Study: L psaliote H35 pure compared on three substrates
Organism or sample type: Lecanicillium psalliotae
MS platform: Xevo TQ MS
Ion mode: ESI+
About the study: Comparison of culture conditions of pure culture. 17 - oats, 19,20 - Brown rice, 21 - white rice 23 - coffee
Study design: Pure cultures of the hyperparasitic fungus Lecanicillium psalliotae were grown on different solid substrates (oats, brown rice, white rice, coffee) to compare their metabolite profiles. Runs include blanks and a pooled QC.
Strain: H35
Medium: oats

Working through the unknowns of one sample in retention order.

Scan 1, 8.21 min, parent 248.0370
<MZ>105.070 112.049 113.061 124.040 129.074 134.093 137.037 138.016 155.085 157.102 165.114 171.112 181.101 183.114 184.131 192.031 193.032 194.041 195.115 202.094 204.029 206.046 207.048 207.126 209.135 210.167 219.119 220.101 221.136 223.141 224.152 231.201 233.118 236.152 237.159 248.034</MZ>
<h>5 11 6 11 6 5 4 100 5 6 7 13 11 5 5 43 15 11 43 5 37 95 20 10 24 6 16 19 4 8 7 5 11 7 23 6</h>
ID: Low-mass fragments fit 105.070 C8H9+.

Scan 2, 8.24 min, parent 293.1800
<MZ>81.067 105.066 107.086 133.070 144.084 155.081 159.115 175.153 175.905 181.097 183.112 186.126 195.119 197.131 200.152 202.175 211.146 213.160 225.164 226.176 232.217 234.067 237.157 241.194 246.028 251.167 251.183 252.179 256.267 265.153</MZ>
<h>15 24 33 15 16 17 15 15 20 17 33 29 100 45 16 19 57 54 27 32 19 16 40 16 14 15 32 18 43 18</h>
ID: Low-mass fragments fit 107.086 C8H11+.

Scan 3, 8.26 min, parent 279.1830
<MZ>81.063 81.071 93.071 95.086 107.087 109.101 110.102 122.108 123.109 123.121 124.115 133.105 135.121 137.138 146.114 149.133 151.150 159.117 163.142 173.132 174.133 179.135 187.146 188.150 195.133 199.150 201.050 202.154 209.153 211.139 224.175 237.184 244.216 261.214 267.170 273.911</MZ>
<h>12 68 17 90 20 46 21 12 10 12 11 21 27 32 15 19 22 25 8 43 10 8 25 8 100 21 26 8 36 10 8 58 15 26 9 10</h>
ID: Low-mass fragments fit 159.117 C12H15+, 149.133 C11H17+, 109.101 C8H13+, 95.086 C7H11+.

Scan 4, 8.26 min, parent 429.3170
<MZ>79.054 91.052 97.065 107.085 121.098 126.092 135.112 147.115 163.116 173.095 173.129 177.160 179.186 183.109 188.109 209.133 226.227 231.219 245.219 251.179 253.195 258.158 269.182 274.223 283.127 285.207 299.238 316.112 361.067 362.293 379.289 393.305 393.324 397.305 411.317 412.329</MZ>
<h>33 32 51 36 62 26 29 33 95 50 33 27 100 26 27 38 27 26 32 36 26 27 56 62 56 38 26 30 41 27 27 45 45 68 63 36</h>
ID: Low-mass fragments fit 173.129 C8H17N2O2+, 126.092 C7H12NO+, 97.065 C6H9O+.

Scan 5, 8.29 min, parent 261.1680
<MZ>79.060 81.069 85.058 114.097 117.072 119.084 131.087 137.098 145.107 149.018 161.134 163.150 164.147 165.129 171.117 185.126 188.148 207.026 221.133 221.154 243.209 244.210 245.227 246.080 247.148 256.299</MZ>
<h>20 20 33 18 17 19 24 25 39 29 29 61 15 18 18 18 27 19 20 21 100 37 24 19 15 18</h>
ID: Low-mass fragments fit 171.117 C13H15+, 81.069 C6H9+.

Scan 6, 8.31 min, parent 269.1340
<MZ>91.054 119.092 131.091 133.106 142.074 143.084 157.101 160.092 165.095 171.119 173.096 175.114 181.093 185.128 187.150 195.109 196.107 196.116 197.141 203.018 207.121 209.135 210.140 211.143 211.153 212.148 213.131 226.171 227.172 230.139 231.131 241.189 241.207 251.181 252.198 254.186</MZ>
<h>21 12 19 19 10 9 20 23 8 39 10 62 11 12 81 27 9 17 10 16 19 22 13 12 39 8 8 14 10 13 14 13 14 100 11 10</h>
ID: Low-mass fragments fit 157.101 C12H13+, 91.054 C7H7+. Often a marker: 91.054 (benzyl or tropylium); isomers are possible.

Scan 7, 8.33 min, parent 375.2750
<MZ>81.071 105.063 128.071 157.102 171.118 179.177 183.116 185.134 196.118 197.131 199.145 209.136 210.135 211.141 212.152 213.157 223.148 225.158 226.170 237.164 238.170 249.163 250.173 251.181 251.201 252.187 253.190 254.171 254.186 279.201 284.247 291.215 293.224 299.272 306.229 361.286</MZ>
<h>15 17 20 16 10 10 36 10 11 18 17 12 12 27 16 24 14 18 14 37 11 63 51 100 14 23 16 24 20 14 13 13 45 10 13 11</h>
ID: Low-mass fragments fit 171.118 C13H15+, 157.102 C12H13+, 128.071 C6H10NO2+.

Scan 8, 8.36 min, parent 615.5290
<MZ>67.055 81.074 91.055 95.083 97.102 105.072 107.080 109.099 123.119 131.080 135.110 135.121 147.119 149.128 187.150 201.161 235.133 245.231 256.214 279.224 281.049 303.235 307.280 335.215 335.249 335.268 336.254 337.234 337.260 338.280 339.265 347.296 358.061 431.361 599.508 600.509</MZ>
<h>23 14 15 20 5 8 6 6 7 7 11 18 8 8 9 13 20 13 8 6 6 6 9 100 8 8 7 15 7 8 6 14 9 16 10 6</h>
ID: Low-mass fragments fit 91.055 C7H7+, 67.055 C5H7+. Often a marker: 91.055 (benzyl or tropylium); isomers are possible.

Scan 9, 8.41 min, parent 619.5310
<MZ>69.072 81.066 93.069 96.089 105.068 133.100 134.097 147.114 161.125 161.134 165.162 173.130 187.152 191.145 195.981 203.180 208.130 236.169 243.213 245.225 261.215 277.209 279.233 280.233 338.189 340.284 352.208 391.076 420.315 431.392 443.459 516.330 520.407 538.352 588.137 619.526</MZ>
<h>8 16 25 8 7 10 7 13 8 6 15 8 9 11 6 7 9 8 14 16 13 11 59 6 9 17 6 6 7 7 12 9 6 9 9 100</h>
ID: Best ion formula, uncertain: C39H71O5+.

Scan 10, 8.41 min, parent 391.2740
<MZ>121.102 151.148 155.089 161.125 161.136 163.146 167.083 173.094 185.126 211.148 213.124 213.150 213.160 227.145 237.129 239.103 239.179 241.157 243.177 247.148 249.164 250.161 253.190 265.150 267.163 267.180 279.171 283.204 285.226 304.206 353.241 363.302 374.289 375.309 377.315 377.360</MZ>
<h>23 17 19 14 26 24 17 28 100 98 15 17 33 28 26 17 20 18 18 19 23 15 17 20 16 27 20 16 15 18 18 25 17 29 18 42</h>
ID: Low-mass fragments fit 151.148 C11H19+.

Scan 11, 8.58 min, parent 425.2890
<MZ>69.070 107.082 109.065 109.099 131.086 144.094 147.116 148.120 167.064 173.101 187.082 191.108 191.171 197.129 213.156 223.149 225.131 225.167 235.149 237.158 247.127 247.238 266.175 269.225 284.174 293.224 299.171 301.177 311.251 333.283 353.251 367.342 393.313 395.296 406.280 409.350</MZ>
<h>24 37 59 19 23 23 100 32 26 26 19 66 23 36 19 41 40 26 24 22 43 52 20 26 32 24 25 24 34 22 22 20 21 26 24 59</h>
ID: Low-mass fragments fit 131.086 C10H11+, 109.065 C7H9O+, 69.070 C5H9+.

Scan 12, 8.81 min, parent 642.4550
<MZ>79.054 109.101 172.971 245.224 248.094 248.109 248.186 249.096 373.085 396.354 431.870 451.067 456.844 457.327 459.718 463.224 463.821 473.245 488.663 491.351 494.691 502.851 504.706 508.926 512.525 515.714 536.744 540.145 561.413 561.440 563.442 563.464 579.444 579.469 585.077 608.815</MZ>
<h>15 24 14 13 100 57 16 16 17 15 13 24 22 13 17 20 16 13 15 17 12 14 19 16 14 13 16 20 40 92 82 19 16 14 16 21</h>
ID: Low-mass fragments fit 109.101 C8H13+, 79.054 C6H7+.
